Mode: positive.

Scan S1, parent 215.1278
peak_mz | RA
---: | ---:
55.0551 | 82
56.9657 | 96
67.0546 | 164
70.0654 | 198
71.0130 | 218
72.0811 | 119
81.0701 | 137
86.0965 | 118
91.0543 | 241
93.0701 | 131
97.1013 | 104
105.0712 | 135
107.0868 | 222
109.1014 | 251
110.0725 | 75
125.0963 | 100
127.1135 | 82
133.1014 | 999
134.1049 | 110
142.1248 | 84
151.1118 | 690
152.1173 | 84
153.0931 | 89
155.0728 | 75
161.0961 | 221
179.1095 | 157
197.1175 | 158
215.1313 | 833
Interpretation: Losses from the precursor: H2O to 197.1175, 3 H2O to 161.0961, CH2O2 + H2O to 151.1118. Low-mass fragments fit 109.1014 C8H13+, 107.0868 C8H11+, 97.1013 C7H13+, 93.0701 C7H9+, 86.0965 C5H12N+, 81.0701 C6H9+, 72.0811 C4H10N+, 71.0130 C3H3O2+, 70.0654 C4H8N+, 67.0546 C5H7+, 55.0551 C4H7+. Possible markers: 70.0654 (proline immonium). Eluted at 2.5 min.

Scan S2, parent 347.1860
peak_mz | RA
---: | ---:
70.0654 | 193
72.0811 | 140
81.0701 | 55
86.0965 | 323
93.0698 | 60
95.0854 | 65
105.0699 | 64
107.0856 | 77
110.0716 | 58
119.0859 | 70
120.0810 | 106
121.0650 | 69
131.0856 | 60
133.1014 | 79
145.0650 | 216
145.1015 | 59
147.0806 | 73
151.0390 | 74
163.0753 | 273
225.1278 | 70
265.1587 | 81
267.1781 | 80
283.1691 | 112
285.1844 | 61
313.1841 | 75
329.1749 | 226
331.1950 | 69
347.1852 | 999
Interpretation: Losses from the precursor: H2O to 329.1749, CH2O2 + H2O to 283.1691. Low-mass fragments fit 145.1015 C11H13+, 133.1014 C10H13+, 131.0856 C10H11+, 120.0810 C8H10N+, 119.0859 C9H11+, 107.0856 C8H11+, 105.0699 C8H9+, 95.0854 C7H11+, 93.0698 C7H9+, 86.0965 C5H12N+, 81.0701 C6H9+, 72.0811 C4H10N+, 70.0654 C4H8N+. Possible markers: 120.0810 (phenylalanine immonium), 86.0965 (leucine or isoleucine immonium), 70.0654 (proline immonium). Eluted at 2.6 min.

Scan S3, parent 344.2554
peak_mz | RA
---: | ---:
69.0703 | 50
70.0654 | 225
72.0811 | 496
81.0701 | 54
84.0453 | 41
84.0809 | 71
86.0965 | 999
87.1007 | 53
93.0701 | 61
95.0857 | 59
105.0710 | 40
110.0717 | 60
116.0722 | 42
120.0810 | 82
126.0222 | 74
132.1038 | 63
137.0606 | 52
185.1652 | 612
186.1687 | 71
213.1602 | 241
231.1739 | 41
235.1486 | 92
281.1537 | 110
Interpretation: [M+H]+ of C17H33N3O4; a weak lead is Val-Leu-Ile, CCC(C)C(NC(=O)C(CC(C)C)NC(=O)C(N)C(C)C)C(=O)O or something close to it. Class: Polypeptides. Estimated probability 0.51. Eluted at 2.6 min.
Peak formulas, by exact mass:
69.0703: C5H9+
70.0654: C4H8N+
72.0811: C4H10N+
81.0701: C6H9+
84.0453: C4H6NO+
84.0809: C5H10N+
86.0965: C5H12N+
93.0701: C7H9+
95.0857: C7H11+
105.0710: C8H9+
110.0717: C5H8N3+
120.0810: C8H10N+
137.0606: C8H9O2+
185.1652: C10H21N2O+
213.1602: C11H21N2O2+
231.1739: C16H23O+
Ranked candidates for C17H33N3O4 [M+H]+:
0.06 Val-Ile-Ile, CCC(C)C(NC(=O)C(NC(=O)C(N)C(C)C)C(C)CC)C(=O)O
0.04 Val-Ile-Leu, CCC(C)C(NC(=O)C(N)C(C)C)C(=O)NC(CC(C)C)C(=O)O
0.03 Val-Leu-Ile, CCC(C)C(NC(=O)C(CC(C)C)NC(=O)C(N)C(C)C)C(=O)O
0.87 something else

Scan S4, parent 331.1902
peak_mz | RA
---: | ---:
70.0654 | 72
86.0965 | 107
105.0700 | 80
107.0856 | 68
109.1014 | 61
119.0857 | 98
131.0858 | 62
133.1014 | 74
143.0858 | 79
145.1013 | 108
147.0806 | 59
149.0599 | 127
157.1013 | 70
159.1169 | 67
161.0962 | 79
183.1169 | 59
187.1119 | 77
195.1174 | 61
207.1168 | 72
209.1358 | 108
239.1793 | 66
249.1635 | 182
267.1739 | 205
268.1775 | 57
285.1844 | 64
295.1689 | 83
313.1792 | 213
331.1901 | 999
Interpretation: Losses from the precursor: H2O to 313.1792, 2 H2O to 295.1689, CH2O2 to 285.1844, CH2O2 + H2O to 267.1739. Low-mass fragments fit 159.1169 C12H15+, 157.1013 C12H13+, 145.1013 C11H13+, 143.0858 C11H11+, 133.1014 C10H13+, 131.0858 C10H11+, 119.0857 C9H11+, 109.1014 C8H13+, 107.0856 C8H11+, 105.0700 C8H9+, 86.0965 C5H12N+, 70.0654 C4H8N+. Possible markers: 86.0965 (leucine or isoleucine immonium), 70.0654 (proline immonium). Eluted at 2.6 min.

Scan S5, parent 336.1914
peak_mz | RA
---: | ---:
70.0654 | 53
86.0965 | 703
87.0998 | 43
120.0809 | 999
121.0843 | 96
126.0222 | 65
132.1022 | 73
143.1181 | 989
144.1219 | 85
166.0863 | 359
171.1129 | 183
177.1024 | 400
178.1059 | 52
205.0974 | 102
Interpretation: [M+H]+ of C17H25N3O4; a weak lead is Gly-Leu-Phe, CC(C)CC(NC(=O)CN)C(=O)NC(Cc1ccccc1)C(=O)O or something close to it. Class: Carboxylic acids and derivatives. Estimated probability 0.52. Eluted at 2.6 min.
Peak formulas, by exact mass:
70.0654: C4H8N+
86.0965: C5H12N+
120.0809: C8H10N+
132.1022: C6H14NO2+
143.1181: C7H15N2O+
166.0863: C9H12NO2+
171.1129: C8H15N2O2+
177.1024: C10H13N2O+
205.0974: C11H13N2O2+
Ranked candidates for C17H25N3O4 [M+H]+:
0.29 Gly-Leu-Phe, CC(C)CC(NC(=O)CN)C(=O)NC(Cc1ccccc1)C(=O)O
0.05 Gly-Phe-Leu, CC(C)CC(NC(=O)C(Cc1ccccc1)NC(=O)CN)C(=O)O
0.05 Gly-Phe-Ile, CCC(C)C(NC(=O)C(Cc1ccccc1)NC(=O)CN)C(=O)O
0.05 Gly-Ile-Phe, CCC(C)C(NC(=O)CN)C(=O)NC(Cc1ccccc1)C(=O)O
0.56 something else

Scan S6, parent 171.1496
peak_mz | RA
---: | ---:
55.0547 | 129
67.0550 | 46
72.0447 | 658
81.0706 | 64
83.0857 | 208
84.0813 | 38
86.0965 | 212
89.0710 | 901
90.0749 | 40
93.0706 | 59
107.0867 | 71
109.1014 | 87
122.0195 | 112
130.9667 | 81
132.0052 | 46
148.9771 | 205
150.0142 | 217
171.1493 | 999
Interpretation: [M+H]+ of C9H18N2O; best candidate, uncertain: 3-Cyclohexyl-1,1-dimethylurea, CN(C)C(=O)NC1CCCCC1. Estimated probability 0.61. Eluted at 2.6 min.
Peak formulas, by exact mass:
55.0547: C4H7+
67.0550: C5H7+
72.0447: C3H6NO+ loss of C6H13N
81.0706: C6H9+ loss of C3H10N2O
83.0857: C6H11+ loss of C3H8N2O
84.0813: C5H10N+ loss of C4H9NO
86.0965: C5H12N+ loss of C4H7NO
89.0710: C3H9N2O+ loss of C6H10
93.0706: C7H9+ loss of C2H10N2O
107.0867: C8H11+ loss of CH8N2O
109.1014: C8H13+ loss of CH6N2O
171.1493: C9H19N2O+ precursor
Ranked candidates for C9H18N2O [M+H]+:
0.61 3-Cyclohexyl-1,1-dimethylurea, CN(C)C(=O)NC1CCCCC1
0.39 something else

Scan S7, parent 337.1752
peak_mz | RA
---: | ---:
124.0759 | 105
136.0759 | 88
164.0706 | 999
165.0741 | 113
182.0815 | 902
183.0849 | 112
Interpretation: Likely formula C17H24N2O5 ([M+H]+, ion C17H25N2O5+). A better scan would help confirm this. Estimated probability 0.80. Eluted at 2.7 min.
Peak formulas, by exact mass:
124.0759: C7H10NO+
136.0759: C8H10NO+
164.0706: C9H10NO2+
182.0815: C9H12NO3+

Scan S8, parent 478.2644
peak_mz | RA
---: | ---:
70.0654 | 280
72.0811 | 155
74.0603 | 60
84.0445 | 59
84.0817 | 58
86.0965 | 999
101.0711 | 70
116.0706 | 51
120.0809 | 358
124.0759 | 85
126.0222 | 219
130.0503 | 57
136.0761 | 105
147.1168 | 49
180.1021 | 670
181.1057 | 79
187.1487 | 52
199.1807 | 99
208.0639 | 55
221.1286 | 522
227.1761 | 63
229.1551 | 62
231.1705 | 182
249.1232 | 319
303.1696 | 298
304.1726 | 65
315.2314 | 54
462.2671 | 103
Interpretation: [M+H-2H2O]+ of C26H43NO7S; a weak lead is CC(CCC(=O)NCCS(=O)(=O)O)C1CCC2C3C(O)CC4CC(=O)CCC4(C)C3CC(O)C12C or something close to it. Class: Steroids and steroid derivatives. A better scan would help confirm this. Estimated probability 0.70. Eluted at 2.7 min.
Peak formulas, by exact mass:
70.0654: C4H8N+
72.0811: C4H10N+
74.0603: C3H8NO+
84.0445: C4H6NO+
84.0817: C5H10N+
86.0965: C5H12N+
116.0706: C5H10NO2+
120.0809: C8H10N+
124.0759: C7H10NO+
126.0222: C2H8NO3S+
130.0503: C5H8NO3+
136.0761: C8H10NO+
147.1168: C11H15+
180.1021: C10H14NO2+
187.1487: C14H19+
208.0639: C7H14NO4S+
315.2314: C21H31O2+

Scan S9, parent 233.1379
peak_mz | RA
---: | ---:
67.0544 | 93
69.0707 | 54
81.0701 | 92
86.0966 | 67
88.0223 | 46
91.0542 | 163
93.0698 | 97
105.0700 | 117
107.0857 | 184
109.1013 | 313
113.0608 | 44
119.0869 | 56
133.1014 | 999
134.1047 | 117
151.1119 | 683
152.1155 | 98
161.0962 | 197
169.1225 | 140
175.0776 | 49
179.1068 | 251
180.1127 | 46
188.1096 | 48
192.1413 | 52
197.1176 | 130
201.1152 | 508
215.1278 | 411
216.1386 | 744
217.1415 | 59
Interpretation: Best ion formula, uncertain: C11H21O5+. Estimated probability 0.79. Eluted at 2.8 min.
Peak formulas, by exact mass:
67.0544: C5H7+
69.0707: C5H9+
81.0701: C6H9+
91.0542: C7H7+
93.0698: C7H9+
105.0700: C8H9+
107.0857: C8H11+
109.1013: C8H13+
113.0608: C6H9O2+
119.0869: C9H11+
133.1014: C10H13+
151.1119: C10H15O+ loss of CH6O4
161.0962: C11H13O+ loss of H8O4
169.1225: C10H17O2+ loss of CH2O2 + H2O
179.1068: C11H15O2+ loss of 3 H2O
197.1176: C11H17O3+ loss of 2 H2O
215.1278: C11H19O4+ loss of H2O

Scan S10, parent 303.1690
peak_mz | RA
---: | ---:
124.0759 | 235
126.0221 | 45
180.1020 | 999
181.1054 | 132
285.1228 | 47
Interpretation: Best ion formula, uncertain: C17H23N2O3+. Estimated probability 0.53. Eluted at 2.8 min.
Peak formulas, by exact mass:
124.0759: C7H10NO+
180.1020: C10H14NO2+

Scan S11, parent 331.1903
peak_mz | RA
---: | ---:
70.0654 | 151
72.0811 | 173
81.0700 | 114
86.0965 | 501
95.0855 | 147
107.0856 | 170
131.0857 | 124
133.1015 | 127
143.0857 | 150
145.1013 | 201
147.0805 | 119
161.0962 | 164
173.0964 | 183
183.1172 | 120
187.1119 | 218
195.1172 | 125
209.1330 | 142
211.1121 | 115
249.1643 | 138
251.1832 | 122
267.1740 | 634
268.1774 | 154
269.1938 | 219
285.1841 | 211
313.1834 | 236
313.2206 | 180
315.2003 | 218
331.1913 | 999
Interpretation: Losses from the precursor: CH2O2 to 285.1841, CH2O2 + H2O to 267.1740. Low-mass fragments fit 145.1013 C11H13+, 143.0857 C11H11+, 133.1015 C10H13+, 131.0857 C10H11+, 107.0856 C8H11+, 95.0855 C7H11+, 86.0965 C5H12N+, 81.0700 C6H9+, 72.0811 C4H10N+, 70.0654 C4H8N+. Possible markers: 86.0965 (leucine or isoleucine immonium), 70.0654 (proline immonium). Eluted at 2.8 min.

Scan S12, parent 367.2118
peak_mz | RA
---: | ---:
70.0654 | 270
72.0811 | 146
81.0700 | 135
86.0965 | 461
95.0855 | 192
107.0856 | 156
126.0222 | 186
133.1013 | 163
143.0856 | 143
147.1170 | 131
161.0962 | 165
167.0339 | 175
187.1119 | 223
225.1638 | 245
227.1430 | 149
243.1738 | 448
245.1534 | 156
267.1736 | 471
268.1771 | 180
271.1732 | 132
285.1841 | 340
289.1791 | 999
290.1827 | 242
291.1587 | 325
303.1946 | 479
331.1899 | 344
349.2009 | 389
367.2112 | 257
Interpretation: Losses from the precursor: H2O to 349.2009, 2 H2O to 331.1899, CH2O2 + H2O to 303.1946. Low-mass fragments fit 147.1170 C11H15+, 143.0856 C11H11+, 133.1013 C10H13+, 107.0856 C8H11+, 95.0855 C7H11+, 86.0965 C5H12N+, 81.0700 C6H9+, 72.0811 C4H10N+, 70.0654 C4H8N+. Possible markers: 86.0965 (leucine or isoleucine immonium), 70.0654 (proline immonium). Candidate ion formulas, none certain: C21H27N4O2+ (92% of fragment height). Eluted at 2.8 min.

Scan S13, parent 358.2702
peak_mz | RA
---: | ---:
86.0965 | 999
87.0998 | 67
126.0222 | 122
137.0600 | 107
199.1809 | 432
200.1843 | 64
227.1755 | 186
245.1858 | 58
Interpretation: Likely formula C18H35N3O4 ([M+H]+, ion C18H36N3O4+). Estimated probability 0.98. Eluted at 2.8 min.
Peak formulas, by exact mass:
86.0965: C5H12N+
137.0600: C8H9O2+
199.1809: C11H23N2O+
227.1755: C12H23N2O2+
245.1858: C12H25N2O3+
Ranked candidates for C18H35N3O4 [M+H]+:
0.15 Leu-leu-leu, CC(C)CC(N)C(=O)NC(CC(C)C)C(=O)NC(CC(C)C)C(=O)O
0.04 Ile-Ile-Ile, CCC(C)C(N)C(=O)NC(C(=O)NC(C(=O)O)C(C)CC)C(C)CC
0.81 something else

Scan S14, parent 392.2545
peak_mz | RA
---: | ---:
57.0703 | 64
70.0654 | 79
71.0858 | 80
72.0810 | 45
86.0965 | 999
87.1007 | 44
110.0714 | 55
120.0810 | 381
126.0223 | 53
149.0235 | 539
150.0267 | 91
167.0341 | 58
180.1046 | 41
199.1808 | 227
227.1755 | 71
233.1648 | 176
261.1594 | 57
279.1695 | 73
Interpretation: [M+H]+ of C21H33N3O4; a weak lead is Leu-Phe-Ile, CCC(C)C(NC(=O)C(Cc1ccccc1)NC(=O)C(N)CC(C)C)C(=O)O or something close to it. Estimated probability 0.53. Eluted at 2.8 min.
Peak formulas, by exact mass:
57.0703: C4H9+
70.0654: C4H8N+
71.0858: C5H11+
72.0810: C4H10N+
86.0965: C5H12N+
110.0714: C5H8N3+
120.0810: C8H10N+
149.0235: C8H5O3+
167.0341: C8H7O4+
199.1808: C11H23N2O+
227.1755: C12H23N2O2+
233.1648: C14H21N2O+
261.1594: C15H21N2O2+
279.1695: C15H23N2O3+
Ranked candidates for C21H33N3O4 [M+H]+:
0.09 Ile-Phe-Ile, CCC(C)C(N)C(=O)NC(Cc1ccccc1)C(=O)NC(C(=O)O)C(C)CC
0.07 Leu-Phe-Ile, CCC(C)C(NC(=O)C(Cc1ccccc1)NC(=O)C(N)CC(C)C)C(=O)O
0.05 Leu-Phe-Leu, CC(C)CC(N)C(=O)NC(Cc1ccccc1)C(=O)NC(CC(C)C)C(=O)O
0.03 Ile-Phe-Leu, CCC(C)C(N)C(=O)NC(Cc1ccccc1)C(=O)NC(CC(C)C)C(=O)O
0.76 something else

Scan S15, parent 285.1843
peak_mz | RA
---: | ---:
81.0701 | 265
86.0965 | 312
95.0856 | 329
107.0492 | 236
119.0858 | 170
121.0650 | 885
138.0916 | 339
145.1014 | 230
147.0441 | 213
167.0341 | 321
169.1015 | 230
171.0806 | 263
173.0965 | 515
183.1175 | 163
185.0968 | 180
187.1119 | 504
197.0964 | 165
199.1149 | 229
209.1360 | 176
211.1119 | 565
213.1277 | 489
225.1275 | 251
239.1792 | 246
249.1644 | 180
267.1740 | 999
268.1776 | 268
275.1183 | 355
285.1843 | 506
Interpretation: Losses from the precursor: H2O to 267.1740, 2 H2O to 249.1644, CH2O2 to 239.1792. Low-mass fragments fit 169.1015 C13H13+, 145.1014 C11H13+, 119.0858 C9H11+, 95.0856 C7H11+, 86.0965 C5H12N+, 81.0701 C6H9+. Possible markers: 86.0965 (leucine or isoleucine immonium). Eluted at 2.9 min.

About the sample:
Organism or sample type: Mus musculus
Acquired on: Q-Exactive
Preparation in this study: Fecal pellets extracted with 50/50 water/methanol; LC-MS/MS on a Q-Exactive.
Sample: medium: high-fat diet; extract: 50/50 water/methanol; setting: In chamber; latitude and longitude as deposited: 32.84 N, 117.26 W; material: feces; genotype: LDLR knockout; time: collection 13; cage: 5; dose: 6 weeks; treatment: intermittent hypoxia (IHH)
Dataset: Mouse Fecal Metabolites
